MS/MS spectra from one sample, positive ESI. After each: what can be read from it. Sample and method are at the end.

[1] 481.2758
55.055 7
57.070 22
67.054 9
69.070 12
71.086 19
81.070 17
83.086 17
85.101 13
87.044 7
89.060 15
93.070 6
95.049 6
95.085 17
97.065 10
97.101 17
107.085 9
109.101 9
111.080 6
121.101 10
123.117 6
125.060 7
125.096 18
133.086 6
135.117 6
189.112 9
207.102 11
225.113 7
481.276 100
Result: Likely formula C24H42O8 ([M+Na]+, ion C24H42NaO8+). Another ion of the same compound would help confirm this. (p = 0.78). RT 8.3 min.
Fragment ions: m/z 55.055 C4H7+; m/z 57.070 C4H9+; m/z 67.054 C5H7+; m/z 69.070 C5H9+; m/z 71.086 C5H11+; m/z 81.070 C6H9+; m/z 83.086 C6H11+; m/z 85.101 C6H13+; m/z 87.044 C4H7O2+; m/z 89.060 C4H9O2+; m/z 93.070 C7H9+; m/z 95.049 C6H7O+; m/z 95.085 C7H11+; m/z 97.065 C6H9O+; m/z 97.101 C7H13+; m/z 107.085 C8H11+; m/z 109.101 C8H13+; m/z 111.080 C7H11O+; m/z 121.101 C9H13+; m/z 123.117 C9H15+; m/z 125.060 C7H9O2+; m/z 125.096 C8H13O+; m/z 133.086 C6H13O3+; m/z 135.117 C10H15+; m/z 189.112 C9H17O4+; m/z 207.102 C12H15O3+; m/z 225.113 C12H17O4+; m/z 481.276 C24H42NaO8+ (precursor)

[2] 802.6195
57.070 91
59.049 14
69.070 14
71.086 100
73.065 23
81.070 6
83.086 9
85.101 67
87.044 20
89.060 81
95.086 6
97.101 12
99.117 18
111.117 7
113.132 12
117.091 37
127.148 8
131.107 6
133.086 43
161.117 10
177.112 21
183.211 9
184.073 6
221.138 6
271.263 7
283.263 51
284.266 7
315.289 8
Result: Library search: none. Formula: undetermined. By mass alone: 161.117 C8H17O3+, 133.086 C6H13O3+, 131.107 C7H15O2+, 127.148 C9H19+, 117.091 C6H13O2+, 113.132 C8H17+, 111.117 C8H15+, 99.117 C7H15+, 97.101 C7H13+, 95.086 C7H11+, 89.060 C4H9O2+, 87.044 C4H7O2+, 85.101 C6H13+, 83.086 C6H11+, 81.070 C6H9+, 73.065 C4H9O+, 71.086 C5H11+, 69.070 C5H9+, 59.049 C3H7O+, 57.070 C4H9+. RT 8.3 min.

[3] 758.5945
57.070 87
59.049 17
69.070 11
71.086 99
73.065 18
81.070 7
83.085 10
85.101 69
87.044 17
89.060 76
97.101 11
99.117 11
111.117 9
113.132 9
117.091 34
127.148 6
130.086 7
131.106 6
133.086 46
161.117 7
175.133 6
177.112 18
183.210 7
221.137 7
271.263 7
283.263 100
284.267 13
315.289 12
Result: [M+NH4]+ of C39H80O12; a weak lead is CCCCCCCCCCCCCCCCCOCCOCCOCCOCCOCCOCCOCCOCCOCCOCCOCCO or something close to it. (p = 0.52). RT 8.3 min.
Chance of each structure for C39H80O12 [M+NH4]+: 0.09 CCCCCCCCCCCCOCC(C)OCC(C)OCC(C)OCC(C)OCC(C)OCCOCCOCCOCCOCCOCCO; 0.07 CCCCCCCCCCCCCOCC(C)OCC(C)OCC(C)OCC(C)OCCOCCOCCOCCOCCOCCOCCO (in silico); 0.04 CCCCCCCCCCCCCCCCCOCCOCCOCCOCCOCCOCCOCCOCCOCCOCCOCCO; 0.80 none of these
Fragment ions: m/z 57.070 C4H9+; m/z 59.049 C3H7O+; m/z 69.070 C5H9+; m/z 71.086 C5H11+; m/z 73.065 C4H9O+; m/z 81.070 C6H9+; m/z 83.085 C6H11+; m/z 85.101 C6H13+; m/z 87.044 C4H7O2+; m/z 89.060 C4H9O2+; m/z 97.101 C7H13+; m/z 99.117 C7H15+; m/z 111.117 C8H15+; m/z 113.132 C8H17+; m/z 117.091 C6H13O2+; m/z 127.148 C9H19+; m/z 131.106 C7H15O2+; m/z 133.086 C6H13O3+; m/z 161.117 C8H17O3+; m/z 175.133 C9H19O3+; m/z 177.112 C8H17O4+; m/z 183.210 C13H27+; m/z 221.137 C10H21O5+; m/z 271.263 C17H35O2+; m/z 283.263 C18H35O2+; m/z 315.289 C19H39O3+

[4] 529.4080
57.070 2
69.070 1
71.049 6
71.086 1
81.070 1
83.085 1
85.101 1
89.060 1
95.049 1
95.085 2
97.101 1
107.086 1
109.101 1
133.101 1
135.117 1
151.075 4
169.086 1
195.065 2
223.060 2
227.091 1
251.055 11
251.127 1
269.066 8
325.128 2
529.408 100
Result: Ion formula probably C28H58NaO7+. Another ion of the same compound would help confirm this. RT 8.6 min.

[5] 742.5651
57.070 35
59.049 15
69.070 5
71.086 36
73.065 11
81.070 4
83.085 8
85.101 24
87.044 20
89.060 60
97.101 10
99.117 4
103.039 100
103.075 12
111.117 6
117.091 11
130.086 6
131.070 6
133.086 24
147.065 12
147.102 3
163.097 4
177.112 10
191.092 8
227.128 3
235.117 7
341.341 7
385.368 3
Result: [M+NH4]+ of C38H76O12; a weak lead is CCCCCCCCCCCCCCCCCCOCCOCCOCCOCCOCCOCCOCCOCCOCCOCC(=O)O or something close to it. (p = 0.55). RT 9.2 min.
Chance of each structure for C38H76O12 [M+NH4]+: 0.55 CCCCCCCCCCCCCCCCCCOCCOCCOCCOCCOCCOCCOCCOCCOCCOCC(=O)O; 0.45 none of these
Fragment ions: m/z 57.070 C4H9+; m/z 59.049 C3H7O+; m/z 69.070 C5H9+; m/z 71.086 C5H11+; m/z 73.065 C4H9O+; m/z 81.070 C6H9+; m/z 83.085 C6H11+; m/z 85.101 C6H13+; m/z 87.044 C4H7O2+; m/z 89.060 C4H9O2+; m/z 97.101 C7H13+; m/z 99.117 C7H15+; m/z 103.039 C4H7O3+; m/z 103.075 C5H11O2+; m/z 111.117 C8H15+; m/z 117.091 C6H13O2+; m/z 131.070 C6H11O3+; m/z 133.086 C6H13O3+; m/z 147.065 C6H11O4+; m/z 163.097 C7H15O4+; m/z 177.112 C8H17O4+; m/z 191.092 C8H15O5+; m/z 235.117 C10H19O6+; m/z 341.341 C22H45O2+

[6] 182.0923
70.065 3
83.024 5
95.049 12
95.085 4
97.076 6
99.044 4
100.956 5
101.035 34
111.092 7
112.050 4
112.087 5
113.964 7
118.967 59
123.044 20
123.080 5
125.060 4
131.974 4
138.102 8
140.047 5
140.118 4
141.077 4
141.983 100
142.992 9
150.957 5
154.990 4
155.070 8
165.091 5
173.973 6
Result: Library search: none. Formula: undetermined. By mass alone: 155.070 C8H11O3+, 138.102 C7H12N3+, 123.044 C7H7O2+, 111.092 C6H11N2+, 101.035 C3H5N2O2+, 97.076 C5H9N2+, 95.049 C6H7O+, 83.024 C3H3N2O+. RT 10.4 min.

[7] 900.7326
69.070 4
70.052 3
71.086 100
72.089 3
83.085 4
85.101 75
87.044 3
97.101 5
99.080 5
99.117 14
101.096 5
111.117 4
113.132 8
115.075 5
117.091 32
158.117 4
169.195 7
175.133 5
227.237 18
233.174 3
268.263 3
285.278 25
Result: Ion formula probably C48H102NO13+. (p = 0.51). RT 10.6 min.
Fragment ions: m/z 71.086 C5H11+; m/z 85.101 C6H13+; m/z 97.101 C7H13+; m/z 99.080 C6H11O+; m/z 99.117 C7H15+; m/z 101.096 C6H13O+; m/z 113.132 C8H17+; m/z 115.075 C6H11O2+; m/z 117.091 C6H13O2+; m/z 169.195 C12H25+; m/z 175.133 C9H19O3+; m/z 227.237 C15H31O+; m/z 285.278 C18H37O2+

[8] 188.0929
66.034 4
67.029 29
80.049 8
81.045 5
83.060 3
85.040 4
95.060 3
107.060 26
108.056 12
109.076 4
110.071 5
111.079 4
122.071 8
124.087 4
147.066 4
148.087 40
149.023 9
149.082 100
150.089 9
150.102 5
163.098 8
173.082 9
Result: Ion formula probably C9H10N5+. The call may need more than this one scan. (p = 0.84). RT 10.6 min.
Fragment ions: m/z 67.029 C3H3N2+ loss of C6H7N3; m/z 80.049 C5H6N+ loss of C4H4N4; m/z 81.045 C4H5N2+ loss of C5H5N3; m/z 107.060 C6H7N2+ loss of C3H3N3; m/z 108.056 C5H6N3+ loss of C4H4N2; m/z 110.071 C5H8N3+ loss of C4H2N2; m/z 122.071 C6H8N3+ loss of C3H2N2; m/z 148.087 C8H10N3+ loss of CN2; m/z 149.082 C7H9N4+ loss of C2HN

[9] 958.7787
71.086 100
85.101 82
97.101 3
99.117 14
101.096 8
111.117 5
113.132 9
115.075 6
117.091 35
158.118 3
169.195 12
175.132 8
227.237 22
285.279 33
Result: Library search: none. Formula: undetermined. By mass alone: 169.195 C12H25+, 117.091 C6H13O2+, 115.075 C6H11O2+, 113.132 C8H17+, 101.096 C6H13O+, 99.117 C7H15+, 85.101 C6H13+, 71.086 C5H11+. RT 10.8 min.

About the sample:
Source given for the study: built environment
Instrument: Q Exactive
Material: linoleum surface swab
Extract: 50% ethanol
Surface location: floor_addIfOfficeOrLab
Setting: office building
Method: C18 positive ESI Q Exactive Plus
Title: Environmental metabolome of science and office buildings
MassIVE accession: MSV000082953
